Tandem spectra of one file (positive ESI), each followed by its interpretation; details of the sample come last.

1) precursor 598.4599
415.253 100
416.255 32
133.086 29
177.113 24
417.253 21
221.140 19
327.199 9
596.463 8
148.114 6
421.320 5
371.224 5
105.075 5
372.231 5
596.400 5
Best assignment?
Likely formula C31H64O10 ([M+H]+, ion C31H65O10+). What was isolated is the M+1 isotope of that ion. Estimated probability 0.83. It comes off at 419 s.

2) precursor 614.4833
415.255 100 C18H39O10+ loss of C13H29N
614.483 98 C31H68NO10+ (precursor)
133.086 26 C6H13O3+
416.257 21
177.110 12
597.460 8 C31H65O10+ loss of NH3
265.168 4
417.255 4
598.459 4
134.089 4
371.228 3
221.136 2
Annotation?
Likely formula C31H64O10 ([M+NH4]+, ion C31H68NO10+). Estimated probability 0.83. It comes off at 419 s.
Candidates for C31H64O10 [M+NH4]+, with the chance of each: CCCCCCCCCCCCCOCCOCCOCCOCCOCCOCCOCCOCCOCCO: 0.05; CCCCCCCC(CCCCC)OCCOCCOCCOCCOCCOCCOCCOCCOCCO: 0.05; CCCCCCCCCCCC(C)OCCOCCOCCOCCOCCOCCOCCOCCOCCO (in silico): 0.03; none of these: 0.87

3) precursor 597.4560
415.253 100 C18H39O10+ loss of C13H26
177.111 30
133.085 27 C6H13O3+
416.257 26
221.137 19 C10H21O5+
327.206 9
302.171 8
594.395 8
175.099 7
265.158 7 C19H21O+
266.169 7
283.175 6 C12H27O7+
178.120 5
353.214 5
309.195 5
415.326 5
371.231 5
595.453 5
521.348 4
239.148 4
372.232 4
223.146 4
Identity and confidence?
Best ion formula, uncertain: C31H65O10+. Another ion of the same compound would help confirm this. Estimated probability 0.73. It comes off at 419 s.

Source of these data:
Organism or sample type: Cyanobacteria
MS platform: maXis
Study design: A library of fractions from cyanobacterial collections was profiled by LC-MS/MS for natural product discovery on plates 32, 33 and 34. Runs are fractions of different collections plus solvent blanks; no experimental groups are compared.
Project: Cyanobacteria Plate 32 33 34
Repository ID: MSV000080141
